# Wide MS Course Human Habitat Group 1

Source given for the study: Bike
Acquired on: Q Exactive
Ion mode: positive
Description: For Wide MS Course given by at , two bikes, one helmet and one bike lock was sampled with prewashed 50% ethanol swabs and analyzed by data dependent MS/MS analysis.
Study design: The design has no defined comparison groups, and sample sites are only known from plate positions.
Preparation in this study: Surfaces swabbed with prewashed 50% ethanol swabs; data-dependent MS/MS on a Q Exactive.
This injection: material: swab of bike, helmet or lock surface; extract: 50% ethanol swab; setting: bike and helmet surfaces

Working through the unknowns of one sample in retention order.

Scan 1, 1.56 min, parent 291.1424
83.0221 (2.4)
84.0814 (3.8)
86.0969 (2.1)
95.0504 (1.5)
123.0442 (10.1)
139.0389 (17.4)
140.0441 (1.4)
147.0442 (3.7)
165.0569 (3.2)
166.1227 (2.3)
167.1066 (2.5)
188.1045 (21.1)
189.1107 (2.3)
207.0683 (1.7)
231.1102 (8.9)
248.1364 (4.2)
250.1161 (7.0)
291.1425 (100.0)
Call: Tentative composition C12H20N4NaO3+. Confidence 0.59.
Fragment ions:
84.0814 = C5H10N+
86.0969 = C5H12N+
123.0442 = C7H7O2+ (C5H13N4NaO lost)
139.0389 = C7H7O3+ (C5H13N4Na lost)
147.0442 = C9H7O2+ (C3H13N4NaO lost)
166.1227 = C10H16NO+ (C2H4N3NaO2 lost)
167.1066 = C10H15O2+ (C2H5N4NaO lost)
188.1045 = C10H15NNaO+ (C2H5N3O2 lost)
231.1102 = C11H16N2NaO2+ (CH4N2O lost)
248.1364 = C11H19N3NaO2+ (HNCO lost)
250.1161 = C10H17N3NaO3+ (C2H3N lost)
291.1425 = C12H20N4NaO3+ precursor

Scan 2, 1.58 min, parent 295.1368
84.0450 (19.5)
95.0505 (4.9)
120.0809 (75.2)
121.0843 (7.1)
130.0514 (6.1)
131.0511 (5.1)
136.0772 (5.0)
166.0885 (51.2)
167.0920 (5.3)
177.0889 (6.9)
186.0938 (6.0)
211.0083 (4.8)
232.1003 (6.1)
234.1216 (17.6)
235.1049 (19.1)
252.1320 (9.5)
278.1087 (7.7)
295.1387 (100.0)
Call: Neutral losses: HNCO to 252.1320. Fragments with one fitting formula: 84.0450 C4H6NO+. No formula scored well. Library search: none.

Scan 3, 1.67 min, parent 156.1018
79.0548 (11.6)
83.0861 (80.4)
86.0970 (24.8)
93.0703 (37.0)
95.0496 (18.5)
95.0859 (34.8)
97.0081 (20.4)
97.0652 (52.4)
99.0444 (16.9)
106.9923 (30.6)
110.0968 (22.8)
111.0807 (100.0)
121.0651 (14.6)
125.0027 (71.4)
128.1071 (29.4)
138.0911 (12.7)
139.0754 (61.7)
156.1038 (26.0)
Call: C8H14NO2+; most likely C8H13NO2 as [M+H]+. No structure assigned. Confidence 0.77.
Fragment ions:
79.0548 = C6H7+ (C2H7NO2 lost)
83.0861 = C6H11+ (C2H3NO2 lost)
86.0970 = C5H12N+ (C3H2O2 lost)
93.0703 = C7H9+ (CH5NO2 lost)
95.0496 = C6H7O+ (C2H7NO lost)
95.0859 = C7H11+ (CH3NO2 lost)
97.0652 = C6H9O+ (C2H5NO lost)
99.0444 = C5H7O2+ (C3H7N lost)
110.0968 = C7H12N+ (CH2O2 lost)
111.0807 = C7H11O+ (CH3NO lost)
121.0651 = C8H9O+ (H2O + NH3 lost)
128.1071 = C7H14NO+ (CO lost)
138.0911 = C8H12NO+ (H2O lost)
139.0754 = C8H11O2+ (NH3 lost)
156.1038 = C8H14NO2+ precursor

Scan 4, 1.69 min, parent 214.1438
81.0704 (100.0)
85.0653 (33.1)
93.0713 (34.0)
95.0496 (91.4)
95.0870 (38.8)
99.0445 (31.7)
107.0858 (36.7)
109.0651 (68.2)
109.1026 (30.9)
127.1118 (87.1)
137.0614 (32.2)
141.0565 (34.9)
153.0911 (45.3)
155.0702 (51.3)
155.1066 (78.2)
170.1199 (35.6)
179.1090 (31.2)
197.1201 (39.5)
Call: C11H20NO3+; most likely C11H16O3 as [M+NH4]+. No structure assigned.

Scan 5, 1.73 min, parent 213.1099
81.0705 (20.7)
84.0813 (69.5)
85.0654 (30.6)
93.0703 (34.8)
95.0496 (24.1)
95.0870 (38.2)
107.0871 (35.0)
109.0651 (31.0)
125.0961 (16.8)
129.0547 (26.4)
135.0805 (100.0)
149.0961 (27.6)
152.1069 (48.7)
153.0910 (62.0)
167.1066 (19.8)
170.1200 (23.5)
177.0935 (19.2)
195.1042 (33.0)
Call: Fragments with one fitting formula: 85.0654 C5H9O+, 84.0813 C5H10N+. No formula scored well. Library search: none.

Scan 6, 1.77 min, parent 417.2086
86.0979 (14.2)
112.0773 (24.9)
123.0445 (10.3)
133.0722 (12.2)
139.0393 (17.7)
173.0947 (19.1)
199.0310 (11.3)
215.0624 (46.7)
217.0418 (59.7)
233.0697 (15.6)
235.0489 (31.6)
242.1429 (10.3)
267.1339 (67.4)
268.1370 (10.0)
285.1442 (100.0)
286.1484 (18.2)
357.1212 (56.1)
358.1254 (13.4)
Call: Fragments with one fitting formula: 139.0393 C7H7O3+, 123.0445 C7H7O2+. No formula scored well. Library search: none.

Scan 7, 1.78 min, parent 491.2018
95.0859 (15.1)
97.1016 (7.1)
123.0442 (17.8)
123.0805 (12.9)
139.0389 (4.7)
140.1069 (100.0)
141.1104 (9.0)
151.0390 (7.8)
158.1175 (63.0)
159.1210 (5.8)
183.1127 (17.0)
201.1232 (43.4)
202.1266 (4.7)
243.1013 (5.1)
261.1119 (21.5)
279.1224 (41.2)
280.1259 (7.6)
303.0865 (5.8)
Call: C24H31N2O9+; most likely C24H30N2O9 as [M+H]+. No structure assigned. Confidence 0.81.
Fragment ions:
95.0859 = C7H11+
97.1016 = C7H13+
123.0442 = C7H7O2+
139.0389 = C7H7O3+
140.1069 = C8H14NO+
151.0390 = C8H7O3+
158.1175 = C8H16NO2+
183.1127 = C9H15N2O2+
201.1232 = C9H17N2O3+
243.1013 = C15H15O3+
261.1119 = C15H17O4+
279.1224 = C15H19O5+
303.0865 = C16H15O6+ (C8H16N2O3 lost)

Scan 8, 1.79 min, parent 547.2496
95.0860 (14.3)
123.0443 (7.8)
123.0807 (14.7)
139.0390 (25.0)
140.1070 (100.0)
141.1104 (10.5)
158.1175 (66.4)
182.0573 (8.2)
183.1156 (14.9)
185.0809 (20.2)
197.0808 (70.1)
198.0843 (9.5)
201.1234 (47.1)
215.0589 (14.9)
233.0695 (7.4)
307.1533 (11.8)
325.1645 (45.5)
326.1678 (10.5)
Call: Ranked ion formulas (unconfirmed): C24H39N2O12+ (85% of fragment height). Assuming C24H39N2O12+: peaks explained: 325.1645 C17H25O6+, 307.1533 C17H23O5+, 201.1234 C9H17N2O3+, 197.0808 C10H13O4+, 185.0809 C9H13O4+, 158.1175 C8H16NO2+, 140.1070 C8H14NO+, 139.0390 C7H7O3+, 123.0443 C7H7O2+, 95.0860 C7H11+. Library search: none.

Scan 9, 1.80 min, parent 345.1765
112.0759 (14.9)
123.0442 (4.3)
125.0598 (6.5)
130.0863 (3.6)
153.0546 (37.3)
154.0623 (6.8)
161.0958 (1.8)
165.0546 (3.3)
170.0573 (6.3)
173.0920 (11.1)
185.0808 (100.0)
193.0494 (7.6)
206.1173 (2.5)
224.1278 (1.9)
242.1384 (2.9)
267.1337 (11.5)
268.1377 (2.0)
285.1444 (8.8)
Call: Tentative composition C14H25N4O6+. Confidence 0.68.
Fragment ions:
112.0759 = C6H10NO+
123.0442 = C7H7O2+
125.0598 = C7H9O2+
153.0546 = C8H9O3+ (C6H16N4O3 lost)
173.0920 = C7H13N2O3+ (C7H12N2O3 lost)
185.0808 = C9H13O4+ (C5H12N4O2 lost)
267.1337 = C13H19N2O4+ (CH6N2O2 lost)
285.1444 = C13H21N2O5+ (CH4N2O lost)

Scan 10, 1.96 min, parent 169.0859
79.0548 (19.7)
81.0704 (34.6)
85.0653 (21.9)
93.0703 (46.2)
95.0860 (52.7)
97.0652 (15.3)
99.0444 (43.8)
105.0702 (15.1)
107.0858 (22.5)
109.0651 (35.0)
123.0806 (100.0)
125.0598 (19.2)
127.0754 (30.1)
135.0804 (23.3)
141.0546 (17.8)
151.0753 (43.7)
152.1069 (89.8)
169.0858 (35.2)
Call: C9H13O3+; most likely C9H12O3 as [M+H]+. No structure assigned. This scan alone may not settle the call. Confidence 0.70.
Ranked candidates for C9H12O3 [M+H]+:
Epoxyoxophorone, CC1(C)CC(=O)C2OC2(C)C1=O 0.05
2-ethylidene-3-(2-oxoethyl)pentanedial, CC=C(C=O)C(CC=O)CC=O 0.05
Salinilactone F, CCCC(=O)C12CC1COC2=O 0.03
other 0.87
Fragment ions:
79.0548 = C6H7+ (C3H6O3 lost)
81.0704 = C6H9+ (C3H4O3 lost)
85.0653 = C5H9O+ (C4H4O2 lost)
93.0703 = C7H9+ (C2H4O3 lost)
95.0860 = C7H11+ (C2H2O3 lost)
97.0652 = C6H9O+ (C3H4O2 lost)
99.0444 = C5H7O2+ (C4H6O lost)
105.0702 = C8H9+ (CH2O2 + H2O lost)
107.0858 = C8H11+ (CH2O3 lost)
109.0651 = C7H9O+ (C2H4O2 lost)
125.0598 = C7H9O2+ (C2H4O lost)
127.0754 = C7H11O2+ (C2H2O lost)
141.0546 = C7H9O3+ (C2H4 lost)
151.0753 = C9H11O2+ (H2O lost)
169.0858 = C9H13O3+ precursor

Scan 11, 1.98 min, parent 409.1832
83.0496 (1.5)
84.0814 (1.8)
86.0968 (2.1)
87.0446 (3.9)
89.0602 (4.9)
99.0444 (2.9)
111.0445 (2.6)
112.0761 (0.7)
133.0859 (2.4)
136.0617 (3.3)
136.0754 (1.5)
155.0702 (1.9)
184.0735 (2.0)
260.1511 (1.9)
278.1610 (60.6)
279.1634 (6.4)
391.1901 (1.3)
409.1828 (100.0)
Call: Tentative composition C16H34KO9+. This ion alone may not settle the call.

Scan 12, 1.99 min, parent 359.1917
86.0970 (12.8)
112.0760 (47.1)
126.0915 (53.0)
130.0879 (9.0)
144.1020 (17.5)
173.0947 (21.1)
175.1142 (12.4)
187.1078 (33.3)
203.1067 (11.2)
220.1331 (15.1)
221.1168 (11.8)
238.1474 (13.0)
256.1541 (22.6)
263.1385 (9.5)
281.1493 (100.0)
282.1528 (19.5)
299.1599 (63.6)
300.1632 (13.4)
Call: Fragments with one fitting formula: 144.1020 C7H14NO2+, 126.0915 C7H12NO+, 112.0760 C6H10NO+, 86.0970 C5H12N+. No formula scored well. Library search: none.

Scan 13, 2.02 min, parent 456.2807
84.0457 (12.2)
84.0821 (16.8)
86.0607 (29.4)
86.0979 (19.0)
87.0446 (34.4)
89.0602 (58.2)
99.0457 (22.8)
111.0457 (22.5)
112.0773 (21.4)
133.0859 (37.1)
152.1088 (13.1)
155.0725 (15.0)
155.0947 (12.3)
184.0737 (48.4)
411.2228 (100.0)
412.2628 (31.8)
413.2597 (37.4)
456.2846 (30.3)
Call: Neutral losses: C2H7N to 411.2228. Fragments with one fitting formula: 133.0859 C6H13O3+, 89.0602 C4H9O2+, 87.0446 C4H7O2+, 86.0607 C4H8NO+. No formula scored well. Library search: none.

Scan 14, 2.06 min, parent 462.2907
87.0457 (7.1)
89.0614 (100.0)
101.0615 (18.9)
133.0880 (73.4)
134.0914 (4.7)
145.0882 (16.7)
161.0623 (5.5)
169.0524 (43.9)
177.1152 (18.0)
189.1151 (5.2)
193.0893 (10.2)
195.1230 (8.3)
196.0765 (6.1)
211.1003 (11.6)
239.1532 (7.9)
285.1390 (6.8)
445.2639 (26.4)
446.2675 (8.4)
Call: Ion formula C19H44NO11+; adduct and structure open. Class: Glycerolipids. Confidence 0.98.
Fragment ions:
169.0524 = C11H7NO+•
177.1152 = C11H15NO+•
193.0893 = C14H11N+•
195.1230 = C8H19O5+
196.0765 = C13H10NO+
211.1003 = C14H13NO+•
445.2639 = C19H41O11+ (NH3 lost)

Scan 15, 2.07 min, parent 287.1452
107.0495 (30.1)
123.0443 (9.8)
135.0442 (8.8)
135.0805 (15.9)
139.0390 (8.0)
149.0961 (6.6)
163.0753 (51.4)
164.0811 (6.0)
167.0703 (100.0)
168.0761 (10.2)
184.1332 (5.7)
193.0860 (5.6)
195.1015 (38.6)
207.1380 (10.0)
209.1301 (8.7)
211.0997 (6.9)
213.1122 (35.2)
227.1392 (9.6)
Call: Fragments with one fitting formula: 149.0961 C10H13O+, 135.0805 C9H11O+, 107.0495 C7H7O+. No formula scored well. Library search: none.
